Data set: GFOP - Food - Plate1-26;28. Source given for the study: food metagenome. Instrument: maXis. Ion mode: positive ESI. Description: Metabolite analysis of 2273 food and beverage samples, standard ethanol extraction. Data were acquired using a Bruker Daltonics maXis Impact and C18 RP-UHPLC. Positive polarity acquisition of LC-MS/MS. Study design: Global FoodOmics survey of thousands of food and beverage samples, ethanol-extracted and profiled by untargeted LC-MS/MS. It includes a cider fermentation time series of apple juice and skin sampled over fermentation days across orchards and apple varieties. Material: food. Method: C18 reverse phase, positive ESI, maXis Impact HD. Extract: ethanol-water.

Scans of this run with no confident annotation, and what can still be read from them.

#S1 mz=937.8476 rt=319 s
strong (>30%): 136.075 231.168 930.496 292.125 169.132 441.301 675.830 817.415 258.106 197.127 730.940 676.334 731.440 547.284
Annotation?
Formula: undetermined. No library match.

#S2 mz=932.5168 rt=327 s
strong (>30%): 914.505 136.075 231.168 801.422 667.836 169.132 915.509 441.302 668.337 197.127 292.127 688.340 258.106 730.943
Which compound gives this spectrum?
Best ion formula, uncertain: C46H78NO18+. This ion alone may not settle the call. Confidence 0.53.
Peak assignments: m/z 668.337 C26H54NO18+; m/z 688.340 C29H54NO17+; m/z 801.422 C40H65O16+; m/z 914.505 C46H76NO17+ (loss of H2O)

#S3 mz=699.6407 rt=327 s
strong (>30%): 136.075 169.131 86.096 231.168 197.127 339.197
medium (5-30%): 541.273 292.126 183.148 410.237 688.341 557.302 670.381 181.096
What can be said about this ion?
Small ions: 86.096 C5H12N+. Possible markers: 86.096 (leucine or isoleucine immonium). Formula: undetermined. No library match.

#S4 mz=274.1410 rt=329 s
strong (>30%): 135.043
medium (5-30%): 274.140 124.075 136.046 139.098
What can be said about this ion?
[M+H]+ of C16H19NO3, probably Piperamide-C5:1, O=C(C=CCCc1ccc2c(c1)OCO2)N1CCCC1. Class: Benzodioxoles. Confidence 0.71.
Peak assignments: m/z 124.075 C7H10NO+; m/z 135.043 C8H7O2+ methylenedioxybenzyl or methoxybenzoyl; m/z 274.140 C16H20NO3+ (precursor)
Candidates for C16H19NO3 [M+H]+, with the chance of each: 71% Piperamide-C5:1, O=C(C=CCCc1ccc2c(c1)OCO2)N1CCCC1; 29% something else

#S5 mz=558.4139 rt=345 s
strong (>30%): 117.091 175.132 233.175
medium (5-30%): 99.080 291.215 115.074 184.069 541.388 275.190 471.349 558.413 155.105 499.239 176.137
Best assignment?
Tentatively PPG (9), CC(O)COC(C)COC(C)COC(C)COC(C)COC(C)COC(C)COC(C)COC(C)CO (C27H56O10, [M+NH4]+). Class: Organooxygen compounds. Confidence 0.63.
Peak assignments: m/z 99.080 C6H11O+; m/z 115.074 C6H11O2+; m/z 117.091 C6H13O2+; m/z 155.105 C9H15O2+; m/z 175.132 C9H19O3+; m/z 233.175 C12H25O4+; m/z 291.215 C15H31O5+; m/z 541.388 C27H57O10+ (loss of NH3)
Candidates for C27H56O10 [M+NH4]+, with the chance of each: 63% PPG (9), CC(O)COC(C)COC(C)COC(C)COC(C)COC(C)COC(C)COC(C)COC(C)CO; 37% something else

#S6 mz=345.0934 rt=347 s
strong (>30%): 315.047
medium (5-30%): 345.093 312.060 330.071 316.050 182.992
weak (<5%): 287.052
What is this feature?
[M+H]+ of C18H16O7, probably Nevadensin, COc1ccc(-c2cc(=O)c3c(O)c(OC)c(O)c(OC)c3o2)cc1. Class: Flavonoids. Confidence 0.79.
Peak assignments: m/z 287.052 C15H11O6+ (loss of C3H6O); m/z 315.047 C16H11O7+ (loss of C2H6); m/z 345.093 C18H17O7+ (precursor)
Candidates for C18H16O7 [M+H]+, with the chance of each: 79% Nevadensin, COc1ccc(-c2cc(=O)c3c(O)c(OC)c(O)c(OC)c3o2)cc1; 21% something else

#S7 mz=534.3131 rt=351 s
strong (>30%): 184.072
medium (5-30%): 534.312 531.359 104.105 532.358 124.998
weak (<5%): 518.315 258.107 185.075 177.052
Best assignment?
Tentatively the lipid PC 18:2 (C26H48NO8P, [M+H]+). Confidence 0.61.
Peak assignments: m/z 104.105 C5H14NO+; m/z 124.998 C2H6O4P+; m/z 184.072 C5H15NO4P+; m/z 258.107 C8H21NO6P+; m/z 534.312 C26H49NO8P+ (precursor)

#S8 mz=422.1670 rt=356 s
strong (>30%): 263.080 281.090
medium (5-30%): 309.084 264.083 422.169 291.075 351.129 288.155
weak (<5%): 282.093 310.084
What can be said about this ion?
C23H24N3O5+; most likely C23H23N3O5 as [M+H]+. No structure assigned. Confidence 0.89.
Peak assignments: m/z 263.080 C16H11N2O2+; m/z 281.090 C16H13N2O3+; m/z 291.075 C17H11N2O3+; m/z 309.084 C17H13N2O4+; m/z 351.129 C20H19N2O4+ (loss of C3H5NO); m/z 422.169 C23H24N3O5+ (precursor)
Candidates for C23H23N3O5 [M+H]+, with the chance of each: 11% CC(C)CC(NC(=O)c1cc2c([nH]c3ccccc32)c(-c2ccc(CO)o2)n1)C(=O)O (in silico); 8% CCC(C)C(NC(=O)c1cc2c([nH]c3ccccc32)c(-c2ccc(CO)o2)n1)C(=O)O (in silico); 81% something else

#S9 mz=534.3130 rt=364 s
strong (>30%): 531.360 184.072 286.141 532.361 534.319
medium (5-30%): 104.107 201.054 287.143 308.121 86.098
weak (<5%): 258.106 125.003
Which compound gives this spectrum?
Best ion formula, uncertain: C26H49NO8P+. Class: Glycerophospholipids. A better scan would help confirm this. Confidence 0.85.
Peak assignments: m/z 86.098 C5H12N+; m/z 104.107 C5H14NO+; m/z 184.072 C5H15NO4P+; m/z 534.319 C26H49NO8P+ (precursor)

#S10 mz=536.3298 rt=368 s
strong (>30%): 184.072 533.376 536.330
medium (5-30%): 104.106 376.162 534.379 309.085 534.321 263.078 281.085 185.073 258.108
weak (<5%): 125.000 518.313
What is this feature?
Likely the lipid PC 18:1 (C26H50NO8P, [M+H]+). A better scan would help confirm this. Confidence 0.76.
Peak assignments: m/z 104.106 C5H14NO+; m/z 125.000 C2H6O4P+; m/z 184.072 C5H15NO4P+; m/z 258.108 C8H21NO6P+; m/z 536.330 C26H51NO8P+ (precursor)

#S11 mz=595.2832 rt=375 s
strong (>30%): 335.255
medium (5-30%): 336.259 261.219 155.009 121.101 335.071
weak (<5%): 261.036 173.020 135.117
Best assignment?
Likely the lipid LPI 18:3 (C27H47O12P, [M+H]+). Confidence 0.78.
Peak assignments: m/z 121.101 C9H13+; m/z 135.117 C10H15+; m/z 155.009 C3H8O5P+; m/z 173.020 C3H10O6P+; m/z 261.219 C18H29O+; m/z 335.071 C9H20O11P+; m/z 335.255 C21H35O3+

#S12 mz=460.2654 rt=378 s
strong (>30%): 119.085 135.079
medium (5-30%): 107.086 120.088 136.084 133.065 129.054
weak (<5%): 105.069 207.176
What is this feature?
Best ion formula, uncertain: C26H38NO6+. A better scan would help confirm this. Confidence 0.70.
Peak assignments: m/z 105.069 C8H9+; m/z 107.086 C8H11+; m/z 119.085 C9H11+; m/z 129.054 C6H9O3+; m/z 133.065 C9H9O+; m/z 135.079 C9H11O+; m/z 207.176 C14H23O+

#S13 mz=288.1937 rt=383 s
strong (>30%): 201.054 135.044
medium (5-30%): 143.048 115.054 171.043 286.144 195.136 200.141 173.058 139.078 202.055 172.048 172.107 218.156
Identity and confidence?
Best ion formula, uncertain: C18H26NO2+. A better scan would help confirm this. Some main peaks are unassigned, so the spectrum may be mixed.

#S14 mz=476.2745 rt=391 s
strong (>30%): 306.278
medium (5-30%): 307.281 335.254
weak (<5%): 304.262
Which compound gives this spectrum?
Likely the lipid LPE 18:3 (C23H42NO7P, [M+H]+). Confidence 0.85.
Peak assignments: m/z 304.262 C20H34NO+; m/z 306.278 C20H36NO+; m/z 335.254 C21H35O3+

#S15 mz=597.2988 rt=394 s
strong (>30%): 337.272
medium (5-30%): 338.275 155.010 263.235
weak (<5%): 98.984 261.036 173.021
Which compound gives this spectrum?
Tentatively the lipid LPI 18:2 (C27H49O12P, [M+H]+). Confidence 0.67.
Peak assignments: m/z 98.984 H4O4P+; m/z 155.010 C3H8O5P+; m/z 263.235 C18H31O+; m/z 337.272 C21H37O3+
